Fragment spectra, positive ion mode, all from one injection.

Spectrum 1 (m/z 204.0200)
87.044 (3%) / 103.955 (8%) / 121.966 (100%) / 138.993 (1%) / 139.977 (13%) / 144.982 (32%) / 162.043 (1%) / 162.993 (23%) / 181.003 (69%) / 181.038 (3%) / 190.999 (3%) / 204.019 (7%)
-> Likely metal adduct ion. Estimated probability 0.71. RT = 473 s

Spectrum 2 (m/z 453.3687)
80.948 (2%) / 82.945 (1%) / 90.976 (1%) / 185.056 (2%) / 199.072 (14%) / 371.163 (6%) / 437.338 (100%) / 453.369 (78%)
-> Ranked ion formulas (unconfirmed): C26H49N2O4+ 0.82. If right, neutral C26H48N2O4, [M+H]+. Assuming C26H49N2O4+: fragment formulas: 437.338 C25H45N2O4+, 199.072 C8H11N2O4+. RT = 483 s

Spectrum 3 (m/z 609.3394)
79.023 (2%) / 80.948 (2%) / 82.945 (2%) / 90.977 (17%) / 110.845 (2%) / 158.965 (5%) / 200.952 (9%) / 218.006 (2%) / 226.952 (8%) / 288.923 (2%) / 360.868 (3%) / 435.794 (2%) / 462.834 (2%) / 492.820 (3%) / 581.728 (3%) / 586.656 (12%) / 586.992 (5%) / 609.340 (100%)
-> The ion is C34H50NaO8+. This ion alone may not settle the call. RT = 484 s

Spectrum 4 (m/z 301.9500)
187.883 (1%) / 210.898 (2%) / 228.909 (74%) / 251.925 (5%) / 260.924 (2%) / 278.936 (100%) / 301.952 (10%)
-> Likely inorganic or metal-containing ion. Estimated probability 0.80. RT = 484 s

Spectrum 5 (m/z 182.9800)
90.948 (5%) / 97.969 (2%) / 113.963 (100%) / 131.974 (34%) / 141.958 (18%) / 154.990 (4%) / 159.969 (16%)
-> Likely inorganic or metal-containing ion. Estimated probability 0.80. RT = 484 s

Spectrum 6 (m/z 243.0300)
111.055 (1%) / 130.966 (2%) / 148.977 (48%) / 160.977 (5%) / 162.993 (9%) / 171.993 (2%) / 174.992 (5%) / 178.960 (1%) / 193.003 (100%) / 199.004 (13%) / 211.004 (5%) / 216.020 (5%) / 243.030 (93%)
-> Likely metal adduct ion. Estimated probability 0.58. RT = 485 s

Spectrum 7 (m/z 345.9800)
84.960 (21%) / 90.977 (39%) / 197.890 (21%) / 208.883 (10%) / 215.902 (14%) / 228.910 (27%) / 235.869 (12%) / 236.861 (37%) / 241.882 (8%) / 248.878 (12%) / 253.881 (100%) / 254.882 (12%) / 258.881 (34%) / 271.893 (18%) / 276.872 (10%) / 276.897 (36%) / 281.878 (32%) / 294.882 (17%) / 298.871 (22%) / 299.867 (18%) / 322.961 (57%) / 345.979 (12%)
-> Likely inorganic or metal-containing ion. Estimated probability 0.65. RT = 485 s

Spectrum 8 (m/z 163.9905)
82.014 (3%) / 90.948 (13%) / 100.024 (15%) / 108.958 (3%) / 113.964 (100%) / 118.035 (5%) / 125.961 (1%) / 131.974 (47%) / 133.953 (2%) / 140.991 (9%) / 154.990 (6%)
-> Likely inorganic or metal-containing ion. Estimated probability 0.80. RT = 485 s

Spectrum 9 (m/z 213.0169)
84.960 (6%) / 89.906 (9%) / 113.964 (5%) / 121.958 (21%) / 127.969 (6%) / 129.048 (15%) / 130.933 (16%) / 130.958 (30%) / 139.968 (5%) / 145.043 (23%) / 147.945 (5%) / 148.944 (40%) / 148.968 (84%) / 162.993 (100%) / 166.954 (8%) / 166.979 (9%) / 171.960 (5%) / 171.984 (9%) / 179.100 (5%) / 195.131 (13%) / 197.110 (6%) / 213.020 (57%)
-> Likely inorganic or metal-containing ion. Estimated probability 0.65. RT = 486 s

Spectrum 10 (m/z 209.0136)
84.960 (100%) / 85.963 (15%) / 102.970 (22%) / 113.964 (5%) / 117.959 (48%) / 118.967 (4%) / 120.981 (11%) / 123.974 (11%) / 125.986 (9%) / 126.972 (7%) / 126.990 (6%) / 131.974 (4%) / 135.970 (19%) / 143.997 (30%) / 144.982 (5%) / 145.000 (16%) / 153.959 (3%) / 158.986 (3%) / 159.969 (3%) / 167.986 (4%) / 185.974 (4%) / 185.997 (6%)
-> Likely inorganic or metal-containing ion. Estimated probability 0.80. RT = 486 s

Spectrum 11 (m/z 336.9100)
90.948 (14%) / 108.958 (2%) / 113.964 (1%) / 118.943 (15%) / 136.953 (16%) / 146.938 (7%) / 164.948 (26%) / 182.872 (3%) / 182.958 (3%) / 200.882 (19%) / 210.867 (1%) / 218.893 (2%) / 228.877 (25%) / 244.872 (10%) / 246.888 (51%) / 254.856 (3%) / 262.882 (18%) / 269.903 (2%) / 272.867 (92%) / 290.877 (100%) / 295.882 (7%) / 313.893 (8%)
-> Likely inorganic or metal-containing ion. Estimated probability 0.80. RT = 487 s

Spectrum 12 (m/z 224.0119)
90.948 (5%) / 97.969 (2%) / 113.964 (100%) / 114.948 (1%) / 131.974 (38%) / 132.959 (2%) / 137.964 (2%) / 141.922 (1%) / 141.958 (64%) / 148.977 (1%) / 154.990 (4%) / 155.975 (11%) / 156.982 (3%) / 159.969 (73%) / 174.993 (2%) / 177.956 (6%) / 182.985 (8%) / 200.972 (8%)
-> Likely inorganic or metal-containing ion. Estimated probability 0.80. RT = 488 s

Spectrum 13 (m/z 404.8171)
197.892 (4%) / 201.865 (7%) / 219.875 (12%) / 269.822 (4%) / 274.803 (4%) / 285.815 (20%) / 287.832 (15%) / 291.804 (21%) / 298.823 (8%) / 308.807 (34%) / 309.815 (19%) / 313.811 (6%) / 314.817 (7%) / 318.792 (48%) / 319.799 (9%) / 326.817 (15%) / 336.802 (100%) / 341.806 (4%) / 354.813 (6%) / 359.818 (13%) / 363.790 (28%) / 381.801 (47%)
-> Likely inorganic or metal-containing ion. Estimated probability 0.80. RT = 489 s

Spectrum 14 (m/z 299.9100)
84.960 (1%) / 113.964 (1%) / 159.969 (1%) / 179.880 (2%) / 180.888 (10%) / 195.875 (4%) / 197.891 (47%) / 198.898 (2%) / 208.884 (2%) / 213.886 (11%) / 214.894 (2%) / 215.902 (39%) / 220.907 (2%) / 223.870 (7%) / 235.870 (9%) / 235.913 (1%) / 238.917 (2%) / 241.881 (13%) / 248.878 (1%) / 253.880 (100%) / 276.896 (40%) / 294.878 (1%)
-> Likely inorganic or metal-containing ion. Estimated probability 0.80. RT = 489 s

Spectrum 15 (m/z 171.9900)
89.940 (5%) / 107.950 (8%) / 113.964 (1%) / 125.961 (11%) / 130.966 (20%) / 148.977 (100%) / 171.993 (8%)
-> Likely inorganic or metal-containing ion. Estimated probability 0.80. RT = 490 s

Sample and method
Acquired on: Q Exactive
Run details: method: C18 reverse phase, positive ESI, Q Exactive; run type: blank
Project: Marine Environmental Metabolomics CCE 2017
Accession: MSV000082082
